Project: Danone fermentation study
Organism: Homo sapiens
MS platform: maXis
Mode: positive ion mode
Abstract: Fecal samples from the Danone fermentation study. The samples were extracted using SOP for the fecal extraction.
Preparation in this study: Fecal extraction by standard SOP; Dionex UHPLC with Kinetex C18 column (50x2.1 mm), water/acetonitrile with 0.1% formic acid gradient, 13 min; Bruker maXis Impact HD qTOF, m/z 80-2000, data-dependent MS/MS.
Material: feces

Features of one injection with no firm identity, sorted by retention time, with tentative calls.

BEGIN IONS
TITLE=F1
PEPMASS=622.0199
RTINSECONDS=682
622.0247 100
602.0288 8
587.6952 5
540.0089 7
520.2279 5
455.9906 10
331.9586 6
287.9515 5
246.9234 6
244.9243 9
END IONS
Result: Reads as inorganic or metal-containing ion.

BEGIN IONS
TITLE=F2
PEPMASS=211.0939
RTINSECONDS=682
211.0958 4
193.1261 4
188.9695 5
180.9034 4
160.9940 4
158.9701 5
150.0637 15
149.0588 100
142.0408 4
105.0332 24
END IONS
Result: Ion formula probably C9H16NaO4+. The call may need more than this one scan.

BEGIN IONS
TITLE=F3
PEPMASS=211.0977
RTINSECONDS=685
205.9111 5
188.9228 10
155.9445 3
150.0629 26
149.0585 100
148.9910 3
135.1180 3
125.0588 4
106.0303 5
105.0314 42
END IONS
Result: The ion is C11H15O4+. This scan alone may not settle the call.

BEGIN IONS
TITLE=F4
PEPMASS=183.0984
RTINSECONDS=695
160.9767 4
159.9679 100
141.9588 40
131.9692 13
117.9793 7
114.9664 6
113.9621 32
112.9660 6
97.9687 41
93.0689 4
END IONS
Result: Reads as inorganic or metal-containing ion.

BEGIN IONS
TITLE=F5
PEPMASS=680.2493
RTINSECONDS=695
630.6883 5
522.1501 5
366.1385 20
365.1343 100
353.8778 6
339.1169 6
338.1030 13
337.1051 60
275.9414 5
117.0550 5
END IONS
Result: Ion formula probably C35H35N8O5S+. What was isolated is the M+1 isotope of that ion.

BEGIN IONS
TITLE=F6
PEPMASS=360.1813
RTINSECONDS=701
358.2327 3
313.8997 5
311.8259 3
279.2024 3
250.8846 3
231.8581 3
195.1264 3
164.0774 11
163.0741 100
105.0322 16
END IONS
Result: Ion formula probably C20H26NO5+. This scan alone may not settle the call.

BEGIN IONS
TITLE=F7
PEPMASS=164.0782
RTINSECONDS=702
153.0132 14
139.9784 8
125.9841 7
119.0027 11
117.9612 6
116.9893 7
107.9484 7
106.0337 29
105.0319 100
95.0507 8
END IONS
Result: Ion formula probably C10H11O2+. What was isolated is the M+1 isotope of that ion.

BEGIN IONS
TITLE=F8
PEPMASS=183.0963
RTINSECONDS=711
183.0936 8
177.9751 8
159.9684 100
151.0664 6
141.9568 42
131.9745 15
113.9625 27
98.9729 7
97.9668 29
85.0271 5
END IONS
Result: Reads as inorganic or metal-containing ion.

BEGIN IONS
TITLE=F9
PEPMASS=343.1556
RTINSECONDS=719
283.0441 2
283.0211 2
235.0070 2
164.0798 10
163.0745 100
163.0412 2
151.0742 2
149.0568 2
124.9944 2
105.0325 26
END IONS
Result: [M+H]+ of C20H22O5; probably Di(propylene glycol) dibenzoate, CC(COCC(C)OC(=O)c1ccccc1)OC(=O)c1ccccc1 or a near isomer. This scan alone may not settle the call.
Chance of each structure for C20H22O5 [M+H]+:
Di(propylene glycol) dibenzoate, CC(COCC(C)OC(=O)c1ccccc1)OC(=O)c1ccccc1, p=0.40
2-(2-benzoyloxypropoxy)propyl benzoate, CC(COC(=O)c1ccccc1)OCC(C)OC(=O)c1ccccc1, p=0.09
3-(3-benzoyloxypropoxy)propyl benzoate, O=C(OCCCOCCCOC(=O)c1ccccc1)c1ccccc1, p=0.08
2-(1-benzoyloxypropan-2-yloxy)propyl benzoate, CC(COC(=O)c1ccccc1)OC(C)COC(=O)c1ccccc1, p=0.07
none of these, p=0.36

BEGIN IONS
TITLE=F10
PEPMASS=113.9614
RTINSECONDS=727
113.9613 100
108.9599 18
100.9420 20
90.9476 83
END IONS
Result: Reads as inorganic or metal-containing ion. This scan alone may not settle the call.

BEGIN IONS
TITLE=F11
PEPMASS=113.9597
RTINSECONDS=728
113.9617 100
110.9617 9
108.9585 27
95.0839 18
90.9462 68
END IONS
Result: Reads as inorganic or metal-containing ion.

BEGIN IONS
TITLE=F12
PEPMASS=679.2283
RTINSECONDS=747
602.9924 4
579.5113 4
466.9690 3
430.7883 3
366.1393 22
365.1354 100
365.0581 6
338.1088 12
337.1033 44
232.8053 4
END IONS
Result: Tentative formulas, best first: C38H35N2O10+ 0.10.

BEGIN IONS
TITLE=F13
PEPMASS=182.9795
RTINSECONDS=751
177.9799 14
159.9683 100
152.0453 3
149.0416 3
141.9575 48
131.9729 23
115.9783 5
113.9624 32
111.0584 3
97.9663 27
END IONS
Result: Reads as inorganic or metal-containing ion.

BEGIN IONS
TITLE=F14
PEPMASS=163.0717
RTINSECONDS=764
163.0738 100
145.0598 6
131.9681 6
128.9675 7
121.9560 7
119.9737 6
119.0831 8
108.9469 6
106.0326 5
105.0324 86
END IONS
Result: Fragments with one fitting formula: 145.0598 C5H9N2O3+. Tentative formulas, best first: C6H7N6+ 0.29.

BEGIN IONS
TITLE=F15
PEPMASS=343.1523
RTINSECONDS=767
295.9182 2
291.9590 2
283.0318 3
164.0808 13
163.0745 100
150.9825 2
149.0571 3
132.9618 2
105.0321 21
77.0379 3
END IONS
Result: Likely Di(propylene glycol) dibenzoate, CC(COCC(C)OC(=O)c1ccccc1)OC(=O)c1ccccc1 (C20H22O5, [M+H]+). This scan alone may not settle the call.
Chance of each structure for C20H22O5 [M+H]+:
Di(propylene glycol) dibenzoate, CC(COCC(C)OC(=O)c1ccccc1)OC(=O)c1ccccc1, p=0.73
2-(2-benzoyloxypropoxy)propyl benzoate, CC(COC(=O)c1ccccc1)OCC(C)OC(=O)c1ccccc1, p=0.04
none of these, p=0.23

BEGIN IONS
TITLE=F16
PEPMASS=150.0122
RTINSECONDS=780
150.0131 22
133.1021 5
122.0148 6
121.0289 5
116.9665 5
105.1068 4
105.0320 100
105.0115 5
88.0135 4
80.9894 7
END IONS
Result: Tentative formulas, best first: C6H4N3S+ 0.10.
